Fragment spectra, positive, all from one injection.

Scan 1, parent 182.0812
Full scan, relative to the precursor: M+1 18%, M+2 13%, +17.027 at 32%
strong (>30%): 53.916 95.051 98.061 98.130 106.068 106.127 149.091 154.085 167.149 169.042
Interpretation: Best ion formula, uncertain: C9H12NO3+. This scan alone may not settle the call. Much of the strong signal is not assigned to this ion. Retention 12.7 min. Energy setting: 15.

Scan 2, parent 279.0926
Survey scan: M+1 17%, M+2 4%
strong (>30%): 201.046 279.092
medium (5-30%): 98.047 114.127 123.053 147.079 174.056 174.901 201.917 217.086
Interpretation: Tentatively Triphenylphosphine oxide, O=P(c1ccccc1)(c1ccccc1)c1ccccc1 (C18H15OP, [M+H]+). Retention 10.5 min. Energy setting: 15.

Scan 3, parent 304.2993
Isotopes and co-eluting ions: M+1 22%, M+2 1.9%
strong (>30%): 212.237 [C14H30N+ loss of C7H8] 304.300 [C21H38N+ precursor]
medium (5-30%): 91.053 [C7H7+] 91.056
weak (<5%): 92.058 124.921 198.922 213.242 244.915 253.883
Interpretation: [M]+ of C21H38N; a weak lead is Benzododecinium, CCCCCCCCCCCC[N+](C)(C)Cc1ccccc1 or something close to it. Class: Benzene and substituted derivatives. (p = 0.62). Retention 10.6 min. Energy setting: 15.
Structure candidates for C21H38N [M]+, most likely first: 0.62 Benzododecinium, CCCCCCCCCCCC[N+](C)(C)Cc1ccccc1; 0.04 benzyl-decyl-diethylazanium, CCCCCCCCCC[N+](CC)(CC)Cc1ccccc1; 0.34 none of these

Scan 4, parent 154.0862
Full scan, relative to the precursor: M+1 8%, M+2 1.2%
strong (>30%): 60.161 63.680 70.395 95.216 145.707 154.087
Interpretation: Best ion formula, uncertain: C8H12NO2+. May be an in-source fragment. Much of the strong signal is not assigned to this ion. Retention 12.5 min. Energy setting: 15.

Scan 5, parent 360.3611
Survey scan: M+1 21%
strong (>30%): 268.299 [C18H38N+ loss of C7H8] 360.362 [C25H46N+ precursor]
medium (5-30%): 91.055 [C7H7+] 178.090 269.302
weak (<5%): 135.078 153.091 193.098 339.982 346.908
Interpretation: [M]+ of C25H46N; a weak lead is Cetalkonium, CCCCCCCCCCCCCCCC[N+](C)(C)Cc1ccccc1 or something close to it. Class: Benzene and substituted derivatives. This scan alone may not settle the call. (p = 0.58). Retention 10.6 min. Energy setting: 15.
Structure candidates, most likely first: 0.58 Cetalkonium, CCCCCCCCCCCCCCCC[N+](C)(C)Cc1ccccc1 as [M]+; 0.03 N-benzyloctadecan-1-amine, CCCCCCCCCCCCCCCCCCNCc1ccccc1 as [M+H]+; 0.39 none of these

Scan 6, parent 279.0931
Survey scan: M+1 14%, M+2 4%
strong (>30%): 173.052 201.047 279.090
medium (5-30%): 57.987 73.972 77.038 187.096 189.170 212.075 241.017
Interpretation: Tentatively Triphenylphosphine oxide, O=P(c1ccccc1)(c1ccccc1)c1ccccc1 (C18H15OP, [M+H]+). Retention 12.2 min. Energy setting: 15.

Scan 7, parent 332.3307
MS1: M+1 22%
strong (>30%): 240.268 [C16H34N+ loss of C7H8] 332.331 [C23H42N+ precursor]
medium (5-30%): 91.054 [C7H7+] 241.272
weak (<5%): 70.982 92.059 195.232 241.265
Interpretation: [M]+ of C23H42N: Benzyl-dimethyl-tetradecylammonium, CCCCCCCCCCCCCC[N+](C)(C)Cc1ccccc1, or an isomer much like it. Class: Benzene and substituted derivatives. This scan alone may not settle the call. (p = 0.90). Retention 12.2 min. Energy setting: 15.
Structure candidates for C23H42N [M]+, most likely first: 0.90 Benzyl-dimethyl-tetradecylammonium, CCCCCCCCCCCCCC[N+](C)(C)Cc1ccccc1; 0.10 none of these

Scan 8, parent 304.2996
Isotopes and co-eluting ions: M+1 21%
strong (>30%): 91.054 [C7H7+] 212.236 [C14H30N+ loss of C7H8] 304.301 [C21H38N+ precursor]
medium (5-30%): 122.903
weak (<5%): 53.055 92.059 144.935 169.101 268.924 275.022
Interpretation: [M]+ of C21H38N; a weak lead is Benzododecinium, CCCCCCCCCCCC[N+](C)(C)Cc1ccccc1 or something close to it. Class: Benzene and substituted derivatives. (p = 0.62). Retention 14.0 min. Energy setting: 15.
Structure candidates, most likely first: 0.62 Benzododecinium, CCCCCCCCCCCC[N+](C)(C)Cc1ccccc1 as [M]+; 0.03 N-benzyltetradecan-1-amine, CCCCCCCCCCCCCCNCc1ccccc1 as [M+H]+; 0.35 none of these

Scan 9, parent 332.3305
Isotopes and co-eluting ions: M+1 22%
strong (>30%): 240.268 [C16H34N+ loss of C7H8] 332.331 [C23H42N+ precursor]
medium (5-30%): 91.054 [C7H7+] 241.271
weak (<5%): 92.058 232.115 256.044
Interpretation: [M]+ of C23H42N: Benzyl-dimethyl-tetradecylammonium, CCCCCCCCCCCCCC[N+](C)(C)Cc1ccccc1, or an isomer much like it. Class: Benzene and substituted derivatives. This scan alone may not settle the call. (p = 0.90). Retention 13.6 min. Energy setting: 15.
Structure candidates for C23H42N [M]+, most likely first: 0.90 Benzyl-dimethyl-tetradecylammonium, CCCCCCCCCCCCCC[N+](C)(C)Cc1ccccc1; 0.10 none of these

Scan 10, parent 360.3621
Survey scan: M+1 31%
strong (>30%): 268.299 [C18H38N+ loss of C7H8] 360.362 [C25H46N+ precursor]
medium (5-30%): 91.053 [C7H7+] 91.056 105.034 135.082 158.036 269.304 272.143 293.121
Interpretation: [M]+ of C25H46N; a weak lead is Cetalkonium, CCCCCCCCCCCCCCCC[N+](C)(C)Cc1ccccc1 or something close to it. Class: Benzene and substituted derivatives. (p = 0.62). Retention 13.2 min. Energy setting: 15.
Structure candidates for C25H46N [M]+, most likely first: 0.62 Cetalkonium, CCCCCCCCCCCCCCCC[N+](C)(C)Cc1ccccc1; 0.38 none of these

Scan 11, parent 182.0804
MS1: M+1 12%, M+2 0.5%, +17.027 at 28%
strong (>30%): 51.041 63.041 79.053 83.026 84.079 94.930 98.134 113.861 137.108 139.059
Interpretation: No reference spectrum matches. Formula: undetermined. By mass alone: 84.079 C5H10N+. Possible markers: 84.079 (lysine or pipecolate immonium). Retention 10.3 min. Energy setting: 15.

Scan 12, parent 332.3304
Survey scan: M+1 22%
strong (>30%): 240.268 [C16H34N+ loss of C7H8] 332.331 [C23H42N+ precursor]
medium (5-30%): 91.054 [C7H7+] 241.270
weak (<5%): 92.058
Interpretation: [M]+ of C23H42N: Benzyl-dimethyl-tetradecylammonium, CCCCCCCCCCCCCC[N+](C)(C)Cc1ccccc1, or an isomer much like it. Class: Benzene and substituted derivatives. This scan alone may not settle the call. (p = 0.90). Retention 11.5 min. Energy setting: 15.
Structure candidates for C23H42N [M]+, most likely first: 0.90 Benzyl-dimethyl-tetradecylammonium, CCCCCCCCCCCCCC[N+](C)(C)Cc1ccccc1; 0.10 none of these

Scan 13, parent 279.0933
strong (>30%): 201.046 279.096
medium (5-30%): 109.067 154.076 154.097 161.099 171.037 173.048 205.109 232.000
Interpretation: Tentatively Triphenylphosphine oxide, O=P(c1ccccc1)(c1ccccc1)c1ccccc1 (C18H15OP, [M+H]+). Retention 13.3 min. Energy setting: 15.

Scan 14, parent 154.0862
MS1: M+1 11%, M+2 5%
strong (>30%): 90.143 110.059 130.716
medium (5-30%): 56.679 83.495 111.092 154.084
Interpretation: The ion is C8H12NO2+. May be an in-source fragment. Much of the strong signal is not assigned to this ion. Retention 14.1 min. Energy setting: 15.

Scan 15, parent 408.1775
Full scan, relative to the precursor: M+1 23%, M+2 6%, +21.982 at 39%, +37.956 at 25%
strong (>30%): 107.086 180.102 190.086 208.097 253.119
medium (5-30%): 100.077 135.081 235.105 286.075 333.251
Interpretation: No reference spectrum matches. Formula: undetermined. By mass alone: 107.086 C8H11+. Retention 10.0 min. Energy setting: 15.

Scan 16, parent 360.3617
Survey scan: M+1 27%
strong (>30%): 268.300 [C18H38N+ loss of C7H8] 360.362 [C25H46N+ precursor]
medium (5-30%): 91.053 [C7H7+] 91.056 243.924 269.303 316.071
weak (<5%): 107.085 [C8H11+] 181.085 240.125
Interpretation: [M]+ of C25H46N; a weak lead is Cetalkonium, CCCCCCCCCCCCCCCC[N+](C)(C)Cc1ccccc1 or something close to it. Class: Benzene and substituted derivatives. (p = 0.62). Retention 12.9 min. Energy setting: 15.
Structure candidates for C25H46N [M]+, most likely first: 0.62 Cetalkonium, CCCCCCCCCCCCCCCC[N+](C)(C)Cc1ccccc1; 0.38 none of these

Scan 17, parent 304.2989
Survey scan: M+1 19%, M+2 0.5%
strong (>30%): 212.237 [C14H30N+ loss of C7H8] 304.299 [C21H38N+ precursor]
medium (5-30%): 91.054 [C7H7+] 129.935 212.243 213.241
weak (<5%): 55.055 [C4H7+] 206.115 290.102 295.069
Interpretation: [M]+ of C21H38N; a weak lead is Benzododecinium, CCCCCCCCCCCC[N+](C)(C)Cc1ccccc1 or something close to it. Class: Benzene and substituted derivatives. (p = 0.62). Retention 12.6 min. Energy setting: 15.
Structure candidates for C21H38N [M]+, most likely first: 0.62 Benzododecinium, CCCCCCCCCCCC[N+](C)(C)Cc1ccccc1; 0.38 none of these

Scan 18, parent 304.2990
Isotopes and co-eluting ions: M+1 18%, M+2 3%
strong (>30%): 91.054 [C7H7+] 212.238 [C14H30N+ loss of C7H8] 304.299 [C21H38N+ precursor]
medium (5-30%): 58.066 [C3H8N+] 148.892 213.236 213.244
weak (<5%): 85.068 166.092 226.928
Interpretation: [M]+ of C21H38N; a weak lead is Benzododecinium, CCCCCCCCCCCC[N+](C)(C)Cc1ccccc1 or something close to it. Class: Benzene and substituted derivatives. (p = 0.62). Retention 11.1 min. Energy setting: 15.
Structure candidates for C21H38N [M]+, most likely first: 0.62 Benzododecinium, CCCCCCCCCCCC[N+](C)(C)Cc1ccccc1; 0.38 none of these

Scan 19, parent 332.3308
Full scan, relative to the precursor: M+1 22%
strong (>30%): 240.269 [C16H34N+ loss of C7H8] 332.330 [C23H42N+ precursor]
medium (5-30%): 91.055 [C7H7+] 241.272
weak (<5%): 58.065 60.987 65.040 92.978 277.771 290.844
Interpretation: [M]+ of C23H42N: Benzyl-dimethyl-tetradecylammonium, CCCCCCCCCCCCCC[N+](C)(C)Cc1ccccc1, or an isomer much like it. Class: Benzene and substituted derivatives. This scan alone may not settle the call. (p = 0.90). Retention 13.2 min. Energy setting: 15.
Structure candidates for C23H42N [M]+, most likely first: 0.90 Benzyl-dimethyl-tetradecylammonium, CCCCCCCCCCCCCC[N+](C)(C)Cc1ccccc1; 0.10 none of these

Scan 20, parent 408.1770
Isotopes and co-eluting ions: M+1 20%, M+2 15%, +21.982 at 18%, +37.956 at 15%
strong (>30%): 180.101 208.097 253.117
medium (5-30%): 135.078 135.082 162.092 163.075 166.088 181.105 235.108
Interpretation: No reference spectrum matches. Tentative formulas, best first: C17H31NO8P+ (score 0.15, explains 84%); C20H30N3O2S2+ (score 0.09, explains 84%). Retention 10.4 min. Energy setting: 15.

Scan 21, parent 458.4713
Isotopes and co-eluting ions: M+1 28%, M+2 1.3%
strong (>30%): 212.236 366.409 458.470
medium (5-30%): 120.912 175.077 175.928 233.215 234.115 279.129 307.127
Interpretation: [M]+ of C32H60N; a weak lead is benzyl-didodecyl-methylazanium, CCCCCCCCCCCC[N+](C)(CCCCCCCCCCCC)Cc1ccccc1 or something close to it. Retention 11.9 min. Energy setting: 15.

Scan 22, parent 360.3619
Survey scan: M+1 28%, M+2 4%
strong (>30%): 268.299 [C18H38N+ loss of C7H8] 360.361 [C25H46N+ precursor]
medium (5-30%): 91.054 [C7H7+] 269.306
weak (<5%): 109.100 [C8H13+] 159.158 270.255 291.154 315.911 344.131
Interpretation: [M]+ of C25H46N; a weak lead is Cetalkonium, CCCCCCCCCCCCCCCC[N+](C)(C)Cc1ccccc1 or something close to it. Class: Benzene and substituted derivatives. (p = 0.62). Retention 13.7 min. Energy setting: 15.
Structure candidates for C25H46N [M]+, most likely first: 0.62 Cetalkonium, CCCCCCCCCCCCCCCC[N+](C)(C)Cc1ccccc1; 0.38 none of these

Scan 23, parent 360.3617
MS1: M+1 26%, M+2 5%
strong (>30%): 360.361 [C25H46N+ precursor]
medium (5-30%): 91.055 [C7H7+] 268.297 [C18H38N+ loss of C7H8] 269.305 270.311 336.243
weak (<5%): 105.102 137.096 150.092 240.098
Interpretation: [M]+ of C25H46N; a weak lead is Cetalkonium, CCCCCCCCCCCCCCCC[N+](C)(C)Cc1ccccc1 or something close to it. Class: Benzene and substituted derivatives. (p = 0.62). Retention 12.4 min. Energy setting: 15.
Structure candidates for C25H46N [M]+, most likely first: 0.62 Cetalkonium, CCCCCCCCCCCCCCCC[N+](C)(C)Cc1ccccc1; 0.38 none of these

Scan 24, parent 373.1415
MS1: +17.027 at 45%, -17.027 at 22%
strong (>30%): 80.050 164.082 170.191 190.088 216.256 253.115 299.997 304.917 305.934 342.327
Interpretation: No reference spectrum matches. Formula: undetermined. By mass alone: 170.191 C11H24N+, 80.050 C5H6N+. Retention 11.7 min. Energy setting: 15.

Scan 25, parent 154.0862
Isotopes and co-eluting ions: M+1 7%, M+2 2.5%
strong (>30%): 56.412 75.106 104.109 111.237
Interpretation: Best ion formula, uncertain: C8H12NO2+. May be an in-source fragment. Much of the strong signal is not assigned to this ion. Retention 12.7 min. Energy setting: 15.

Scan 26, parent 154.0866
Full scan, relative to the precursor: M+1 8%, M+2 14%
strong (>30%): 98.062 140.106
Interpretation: Best ion formula, uncertain: C8H12NO2+. This scan alone may not settle the call. Much of the strong signal is not assigned to this ion. Retention 10.9 min. Energy setting: 15.

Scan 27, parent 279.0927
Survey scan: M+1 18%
strong (>30%): 201.047 [C12H10OP+ loss of C6H6] 279.094 [C18H16OP+ precursor]
medium (5-30%): 109.066 109.129 126.898 153.060 173.096 202.048 258.031 267.012
Interpretation: Tentatively Triphenylphosphine oxide, O=P(c1ccccc1)(c1ccccc1)c1ccccc1 (C18H15OP, [M+H]+). Class: Benzene and substituted derivatives. (p = 0.62). Retention 10.2 min. Energy setting: 15.
Structure candidates for C18H15OP [M+H]+, most likely first: 0.62 Triphenylphosphine oxide, O=P(c1ccccc1)(c1ccccc1)c1ccccc1; 0.38 none of these

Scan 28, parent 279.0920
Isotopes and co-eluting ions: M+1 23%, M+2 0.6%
strong (>30%): 201.046 [C12H10OP+ loss of C6H6]
medium (5-30%): 66.083 118.065 145.105 156.923 173.051 179.082 181.961 240.935 279.091 [C18H16OP+ precursor]
Interpretation: Tentatively Triphenylphosphine oxide, O=P(c1ccccc1)(c1ccccc1)c1ccccc1 (C18H15OP, [M+H]+). Class: Benzene and substituted derivatives. (p = 0.62). Retention 14.0 min. Energy setting: 15.
Structure candidates for C18H15OP [M+H]+, most likely first: 0.62 Triphenylphosphine oxide, O=P(c1ccccc1)(c1ccccc1)c1ccccc1; 0.04 2-diphenylphosphanylphenol, Oc1ccccc1P(c1ccccc1)c1ccccc1; 0.03 4-diphenylphosphanylphenol, Oc1ccc(P(c2ccccc2)c2ccccc2)cc1; 0.31 none of these

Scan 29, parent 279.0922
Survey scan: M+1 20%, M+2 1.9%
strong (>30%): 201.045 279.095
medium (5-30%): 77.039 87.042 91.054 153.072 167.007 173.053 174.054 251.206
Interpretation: Tentatively Triphenylphosphine oxide, O=P(c1ccccc1)(c1ccccc1)c1ccccc1 (C18H15OP, [M+H]+). Retention 11.4 min. Energy setting: 15.

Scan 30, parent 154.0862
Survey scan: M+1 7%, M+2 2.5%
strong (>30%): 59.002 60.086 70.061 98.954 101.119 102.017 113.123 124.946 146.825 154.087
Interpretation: Best ion formula, uncertain: C8H12NO2+. May be an in-source fragment. Much of the strong signal is not assigned to this ion. Retention 12.7 min. Energy setting: 15.

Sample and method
Instrument: Waters SYNAPT G2-S
